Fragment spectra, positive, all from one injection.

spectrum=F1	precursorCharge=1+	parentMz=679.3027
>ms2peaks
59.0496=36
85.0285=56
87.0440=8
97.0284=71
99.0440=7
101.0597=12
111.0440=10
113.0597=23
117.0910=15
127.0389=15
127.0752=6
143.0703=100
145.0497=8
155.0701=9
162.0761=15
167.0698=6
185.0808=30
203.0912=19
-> Small ions: 162.0761 C6H12NO4+, 155.0701 C8H11O3+, 145.0497 C6H9O4+, 143.0703 C7H11O3+, 127.0752 C7H11O2+, 127.0389 C6H7O3+, 117.0910 C6H13O2+, 113.0597 C6H9O2+, 111.0440 C6H7O2+, 101.0597 C5H9O2+, 99.0440 C5H7O2+, 97.0284 C5H5O2+, 87.0440 C4H7O2+, 85.0285 C4H5O2+, 59.0496 C3H7O+. Tentative formulas, best first: C28H47N4O15+, score 0.15. Elutes at 0.7 min.

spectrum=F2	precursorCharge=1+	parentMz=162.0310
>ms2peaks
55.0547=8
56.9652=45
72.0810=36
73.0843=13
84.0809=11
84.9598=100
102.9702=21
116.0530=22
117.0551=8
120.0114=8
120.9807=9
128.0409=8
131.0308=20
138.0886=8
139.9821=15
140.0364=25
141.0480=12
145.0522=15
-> Reads as calcium adduct ion (CaC3H10N2O3+). Elutes at 0.7 min.

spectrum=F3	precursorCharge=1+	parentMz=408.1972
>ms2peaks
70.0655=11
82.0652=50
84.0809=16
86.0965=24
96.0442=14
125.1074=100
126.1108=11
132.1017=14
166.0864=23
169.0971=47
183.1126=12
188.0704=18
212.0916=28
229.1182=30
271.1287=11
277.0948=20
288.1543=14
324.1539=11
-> Tentative composition C16H30N3O9+. Elutes at 0.7 min.
Fragment ions: 70.0655 C4H8N+; 82.0652 C5H8N+; 84.0809 C5H10N+; 86.0965 C5H12N+; 96.0442 C5H6NO+; 125.1074 C7H13N2+; 132.1017 C6H14NO2+; 166.0864 C9H12NO2+; 169.0971 C8H13N2O2+; 183.1126 C9H15N2O2+; 188.0704 C11H10NO2+; 212.0916 C10H14NO4+; 229.1182 C10H17N2O4+; 271.1287 C12H19N2O5+; 277.0948 C14H15NO5+•; 288.1543 C12H22N3O5+; 324.1539 C15H22N3O5+

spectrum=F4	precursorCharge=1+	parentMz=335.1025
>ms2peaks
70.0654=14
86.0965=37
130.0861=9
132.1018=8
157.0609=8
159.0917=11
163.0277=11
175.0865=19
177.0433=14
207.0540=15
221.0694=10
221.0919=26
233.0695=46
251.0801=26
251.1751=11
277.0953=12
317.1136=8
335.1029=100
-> Small ions: 157.0609 C6H9N2O3+, 132.1018 C6H14NO2+, 130.0861 C6H12NO2+, 86.0965 C5H12N+, 70.0654 C4H8N+. Elutes at 0.7 min.

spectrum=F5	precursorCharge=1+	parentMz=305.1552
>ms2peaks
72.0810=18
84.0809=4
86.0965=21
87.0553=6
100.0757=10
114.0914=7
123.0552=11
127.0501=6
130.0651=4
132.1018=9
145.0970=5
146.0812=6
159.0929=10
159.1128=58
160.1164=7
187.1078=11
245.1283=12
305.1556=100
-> Small ions: 100.0757 C5H10NO+, 87.0553 C3H7N2O+, 86.0965 C5H12N+, 84.0809 C5H10N+, 72.0810 C4H10N+. Elutes at 0.8 min.

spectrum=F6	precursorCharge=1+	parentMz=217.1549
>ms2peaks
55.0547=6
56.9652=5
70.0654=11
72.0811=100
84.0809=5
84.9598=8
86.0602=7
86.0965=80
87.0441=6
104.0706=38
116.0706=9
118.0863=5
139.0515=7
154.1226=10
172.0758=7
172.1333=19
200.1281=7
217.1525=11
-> Ion C10H21N2O3+, likely [M+H]+ of C10H20N2O3; structure open. Elutes at 0.8 min.
Fragment ions: 55.0547 C4H7+; 70.0654 C4H8N+; 72.0811 C4H10N+; 84.0809 C5H10N+; 86.0602 C4H8NO+; 86.0965 C5H12N+; 87.0441 C4H7O2+; 104.0706 C4H10NO2+; 116.0706 C5H10NO2+; 118.0863 C5H12NO2+; 154.1226 C9H16NO+; 172.1333 C9H18NO2+; 200.1281 C10H18NO3+; 217.1525 C10H21N2O3+ (precursor)

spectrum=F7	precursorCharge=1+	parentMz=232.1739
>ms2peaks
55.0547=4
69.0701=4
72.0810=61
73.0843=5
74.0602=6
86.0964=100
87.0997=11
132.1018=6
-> [M+H]+ of C11H22N2O3; a weak lead is ValylIsoleucine, CCC(C)C(NC(=O)C(N)C(C)C)C(=O)O or something close to it. Likely class: Carboxylic acids and derivatives. What was isolated is the M+1 isotope of that ion. Elutes at 0.8 min.

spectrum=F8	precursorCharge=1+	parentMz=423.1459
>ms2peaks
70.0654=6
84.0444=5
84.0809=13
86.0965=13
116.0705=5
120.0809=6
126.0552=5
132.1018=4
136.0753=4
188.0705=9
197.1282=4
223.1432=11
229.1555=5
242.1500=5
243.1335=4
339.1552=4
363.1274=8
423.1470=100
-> Small ions: 132.1018 C6H14NO2+, 126.0552 C6H8NO2+, 120.0809 C8H10N+, 116.0705 C5H10NO2+, 86.0965 C5H12N+, 84.0809 C5H10N+, 84.0444 C4H6NO+, 70.0654 C4H8N+. Elutes at 0.8 min.

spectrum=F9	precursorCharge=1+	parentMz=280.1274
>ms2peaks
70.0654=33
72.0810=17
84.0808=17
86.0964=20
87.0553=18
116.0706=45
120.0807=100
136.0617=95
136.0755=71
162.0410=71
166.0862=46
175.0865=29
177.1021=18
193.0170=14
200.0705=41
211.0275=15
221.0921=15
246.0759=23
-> [M+H]+ of C13H17N3O4; a weak lead is asparaginyl-phenylalanine, NC(=O)CC(N)C(=O)NC(Cc1ccccc1)C(=O)O or something close to it. Elutes at 0.9 min.
Candidates for C13H17N3O4 [M+H]+, with the chance of each: asparaginyl-phenylalanine, NC(=O)CC(N)C(=O)NC(Cc1ccccc1)C(=O)O: 0.58; not listed: 0.42
Fragment ions: 70.0654 C4H8N+; 72.0810 C4H10N+; 84.0808 C5H10N+; 86.0964 C5H12N+; 87.0553 C3H7N2O+; 116.0706 C5H10NO2+; 120.0807 C8H10N+; 136.0755 C8H10NO+; 166.0862 C9H12NO2+; 175.0865 C10H11N2O+; 177.1021 C10H13N2O+; 200.0705 C12H10NO2+; 221.0921 C11H13N2O3+

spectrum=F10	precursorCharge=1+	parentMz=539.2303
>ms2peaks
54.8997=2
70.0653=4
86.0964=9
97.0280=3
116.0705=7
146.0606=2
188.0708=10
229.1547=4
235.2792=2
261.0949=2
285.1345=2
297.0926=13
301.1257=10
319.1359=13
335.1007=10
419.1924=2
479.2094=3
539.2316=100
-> Mass differences fit C2H4O2 to 479.2094. Small ions: 116.0705 C5H10NO2+, 86.0964 C5H12N+, 70.0653 C4H8N+. Elutes at 0.9 min.

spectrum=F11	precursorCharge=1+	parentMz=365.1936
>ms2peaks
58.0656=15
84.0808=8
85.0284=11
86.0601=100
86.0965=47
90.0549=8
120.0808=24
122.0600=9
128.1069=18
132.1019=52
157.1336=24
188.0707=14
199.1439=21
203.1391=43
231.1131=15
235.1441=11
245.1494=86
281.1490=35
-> Small ions: 157.1336 C8H17N2O+, 132.1019 C6H14NO2+, 128.1069 C7H14NO+, 122.0600 C7H8NO+, 120.0808 C8H10N+, 90.0549 C3H8NO2+, 86.0965 C5H12N+, 86.0601 C4H8NO+, 85.0284 C4H5O2+, 84.0808 C5H10N+, 58.0656 C3H8N+. Elutes at 0.9 min.

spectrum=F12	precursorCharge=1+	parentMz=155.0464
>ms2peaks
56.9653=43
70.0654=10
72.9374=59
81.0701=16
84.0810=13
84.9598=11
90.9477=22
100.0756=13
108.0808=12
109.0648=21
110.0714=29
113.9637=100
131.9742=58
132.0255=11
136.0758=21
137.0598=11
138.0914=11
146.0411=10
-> Not annotated. Elutes at 0.9 min.

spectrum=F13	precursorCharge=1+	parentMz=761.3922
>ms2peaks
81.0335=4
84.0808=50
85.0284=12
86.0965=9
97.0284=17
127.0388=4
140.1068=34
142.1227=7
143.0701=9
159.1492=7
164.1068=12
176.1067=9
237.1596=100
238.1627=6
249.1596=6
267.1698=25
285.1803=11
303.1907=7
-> Small ions: 164.1068 C10H14NO+, 159.1492 C8H19N2O+, 143.0701 C7H11O3+, 142.1227 C8H16NO+, 140.1068 C8H14NO+, 97.0284 C5H5O2+, 86.0965 C5H12N+, 85.0284 C4H5O2+, 84.0808 C5H10N+. Elutes at 0.9 min.

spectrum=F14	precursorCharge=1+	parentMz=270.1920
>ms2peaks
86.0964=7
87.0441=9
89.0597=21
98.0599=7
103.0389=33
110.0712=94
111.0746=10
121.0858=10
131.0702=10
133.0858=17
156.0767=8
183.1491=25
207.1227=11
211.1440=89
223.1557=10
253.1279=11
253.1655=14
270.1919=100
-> Tentative composition C12H24N5O2+. Elutes at 0.9 min.
Candidates for C12H23N5O2 [M+H]+, with the chance of each: cyclo(L-Leu-Arg), CC(C)CC1NC(=O)C(CCCNC(=N)N)NC1=O: 0.30; CCC(C)C1NC(=O)C(CCCNC(=N)N)NC1=O (in silico): 0.05; not listed: 0.65
Fragment ions: 86.0964 C5H12N+; 87.0441 C4H7O2+; 98.0599 C5H8NO+; 110.0712 C5H8N3+; 156.0767 C6H10N3O2+; 183.1491 C10H19N2O+; 211.1440 C11H19N2O2+; 223.1557 C11H19N4O+; 253.1655 C12H21N4O2+; 270.1919 C12H24N5O2+ (precursor)

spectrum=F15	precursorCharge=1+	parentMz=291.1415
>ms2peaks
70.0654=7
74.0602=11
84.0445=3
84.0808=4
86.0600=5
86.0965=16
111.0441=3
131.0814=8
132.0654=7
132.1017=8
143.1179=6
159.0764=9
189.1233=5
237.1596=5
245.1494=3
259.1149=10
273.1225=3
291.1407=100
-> Mass differences fit CH4O to 259.1149. Small ions: 159.0764 C6H11N2O3+, 143.1179 C7H15N2O+, 132.1017 C6H14NO2+, 132.0654 C5H10NO3+, 131.0814 C5H11N2O2+, 111.0441 C6H7O2+, 86.0965 C5H12N+, 86.0600 C4H8NO+, 84.0808 C5H10N+, 84.0445 C4H6NO+, 74.0602 C3H8NO+, 70.0654 C4H8N+. Elutes at 1.0 min.

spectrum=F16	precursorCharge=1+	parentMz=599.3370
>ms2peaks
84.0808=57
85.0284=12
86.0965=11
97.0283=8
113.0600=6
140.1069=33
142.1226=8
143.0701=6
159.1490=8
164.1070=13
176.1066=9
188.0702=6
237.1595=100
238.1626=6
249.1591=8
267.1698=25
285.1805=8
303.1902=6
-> Small ions: 164.1070 C10H14NO+, 159.1490 C8H19N2O+, 143.0701 C7H11O3+, 142.1226 C8H16NO+, 140.1069 C8H14NO+, 113.0600 C6H9O2+, 97.0283 C5H5O2+, 86.0965 C5H12N+, 85.0284 C4H5O2+, 84.0808 C5H10N+. Tentative formulas, best first: C26H51N2O13+, score 0.17. Elutes at 1.0 min.

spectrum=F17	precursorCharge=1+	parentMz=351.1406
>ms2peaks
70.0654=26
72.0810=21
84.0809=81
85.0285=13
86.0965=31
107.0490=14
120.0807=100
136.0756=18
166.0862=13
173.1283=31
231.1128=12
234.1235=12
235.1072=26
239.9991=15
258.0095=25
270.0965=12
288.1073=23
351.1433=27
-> Small ions: 173.1283 C8H17N2O2+, 136.0756 C8H10NO+, 120.0807 C8H10N+, 107.0490 C7H7O+, 86.0965 C5H12N+, 85.0285 C4H5O2+, 84.0809 C5H10N+, 72.0810 C4H10N+, 70.0654 C4H8N+. Tentative formulas, best first: C14H19N6O5+, score 0.38. Elutes at 1.0 min.

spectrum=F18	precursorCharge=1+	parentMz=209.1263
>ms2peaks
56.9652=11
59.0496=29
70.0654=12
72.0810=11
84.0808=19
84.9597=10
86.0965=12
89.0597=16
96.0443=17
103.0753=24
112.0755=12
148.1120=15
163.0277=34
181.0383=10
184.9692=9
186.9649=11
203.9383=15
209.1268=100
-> Small ions: 112.0755 C6H10NO+, 103.0753 C5H11O2+, 89.0597 C4H9O2+, 86.0965 C5H12N+, 84.0808 C5H10N+, 72.0810 C4H10N+, 70.0654 C4H8N+, 59.0496 C3H7O+. Elutes at 1.0 min.

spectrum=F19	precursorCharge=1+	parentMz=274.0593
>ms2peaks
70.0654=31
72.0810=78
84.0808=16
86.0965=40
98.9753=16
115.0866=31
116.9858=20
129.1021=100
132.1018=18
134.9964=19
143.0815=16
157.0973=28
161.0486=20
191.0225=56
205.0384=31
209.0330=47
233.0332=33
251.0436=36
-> Small ions: 157.0973 C7H13N2O2+, 143.0815 C6H11N2O2+, 132.1018 C6H14NO2+, 115.0866 C5H11N2O+, 86.0965 C5H12N+, 84.0808 C5H10N+, 72.0810 C4H10N+, 70.0654 C4H8N+. Elutes at 1.0 min.

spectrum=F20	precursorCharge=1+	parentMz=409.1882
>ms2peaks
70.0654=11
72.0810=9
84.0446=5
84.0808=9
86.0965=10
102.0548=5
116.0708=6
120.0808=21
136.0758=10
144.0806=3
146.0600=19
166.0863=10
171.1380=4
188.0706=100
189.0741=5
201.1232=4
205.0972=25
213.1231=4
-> Small ions: 136.0758 C8H10NO+, 120.0808 C8H10N+, 116.0708 C5H10NO2+, 86.0965 C5H12N+, 84.0808 C5H10N+, 84.0446 C4H6NO+, 72.0810 C4H10N+, 70.0654 C4H8N+. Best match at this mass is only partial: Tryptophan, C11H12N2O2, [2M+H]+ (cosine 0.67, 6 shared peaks). Elutes at 1.0 min.

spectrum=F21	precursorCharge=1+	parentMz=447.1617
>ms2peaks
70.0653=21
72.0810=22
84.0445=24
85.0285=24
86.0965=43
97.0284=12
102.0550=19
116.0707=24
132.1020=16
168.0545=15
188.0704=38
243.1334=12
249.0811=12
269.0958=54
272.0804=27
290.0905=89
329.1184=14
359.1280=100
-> Small ions: 132.1020 C6H14NO2+, 116.0707 C5H10NO2+, 102.0550 C4H8NO2+, 97.0284 C5H5O2+, 86.0965 C5H12N+, 85.0285 C4H5O2+, 84.0445 C4H6NO+, 72.0810 C4H10N+, 70.0653 C4H8N+. Elutes at 1.0 min.

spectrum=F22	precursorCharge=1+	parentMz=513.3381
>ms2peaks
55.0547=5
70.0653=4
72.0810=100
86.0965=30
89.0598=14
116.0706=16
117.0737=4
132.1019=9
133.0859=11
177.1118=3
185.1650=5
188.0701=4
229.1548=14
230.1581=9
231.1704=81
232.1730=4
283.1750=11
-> Small ions: 132.1019 C6H14NO2+, 116.0706 C5H10NO2+, 89.0598 C4H9O2+, 86.0965 C5H12N+, 72.0810 C4H10N+. Elutes at 1.0 min.

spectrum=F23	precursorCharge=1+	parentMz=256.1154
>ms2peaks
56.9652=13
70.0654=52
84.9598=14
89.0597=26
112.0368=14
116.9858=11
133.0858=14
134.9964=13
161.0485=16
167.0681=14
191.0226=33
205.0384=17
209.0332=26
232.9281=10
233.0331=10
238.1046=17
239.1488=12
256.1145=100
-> Tentative composition C10H19NNaO5+. A better scan would help confirm this. Elutes at 1.1 min.

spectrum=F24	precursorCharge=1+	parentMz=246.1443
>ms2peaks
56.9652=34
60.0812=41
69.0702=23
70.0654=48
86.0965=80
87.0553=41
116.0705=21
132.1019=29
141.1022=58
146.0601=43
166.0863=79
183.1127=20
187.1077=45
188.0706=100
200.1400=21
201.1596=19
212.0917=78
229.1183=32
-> Ion C10H20N3O4+, likely [M+H]+ of C10H19N3O4; structure open. Elutes at 1.1 min.
Candidates for C10H19N3O4 [M+H]+, with the chance of each: Asparaginyl-Isoleucine, CCC(C)C(NC(=O)C(N)CC(N)=O)C(=O)O: 0.11; Asn-Leu, CC(C)CC(NC(=O)C(N)CC(N)=O)C(=O)O: 0.05; not listed: 0.84
Fragment ions: 60.0812 C3H10N+; 69.0702 C5H9+; 70.0654 C4H8N+; 86.0965 C5H12N+; 87.0553 C3H7N2O+; 116.0705 C5H10NO2+; 132.1019 C6H14NO2+; 141.1022 C7H13N2O+; 146.0601 C9H8NO+; 166.0863 C9H12NO2+; 183.1127 C9H15N2O2+; 187.1077 C8H15N2O3+; 200.1400 C9H18N3O2+; 229.1183 C10H17N2O4+

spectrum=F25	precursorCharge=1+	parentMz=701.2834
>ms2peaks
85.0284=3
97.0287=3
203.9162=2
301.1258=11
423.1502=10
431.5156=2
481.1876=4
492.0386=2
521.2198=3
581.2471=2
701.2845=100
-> Mass differences fit C6H12O6 to 521.2198. Small ions: 97.0287 C5H5O2+, 85.0284 C4H5O2+. Elutes at 1.1 min.

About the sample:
Species: Homo sapiens
Acquired on: Q Exactive
Study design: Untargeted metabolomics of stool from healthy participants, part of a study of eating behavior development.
Clinical group: healthy
Method: C18 RP-UHPLC, Q Exactive, positive mode
Material: stool
Extract: ethanol-water (9:1)
Title: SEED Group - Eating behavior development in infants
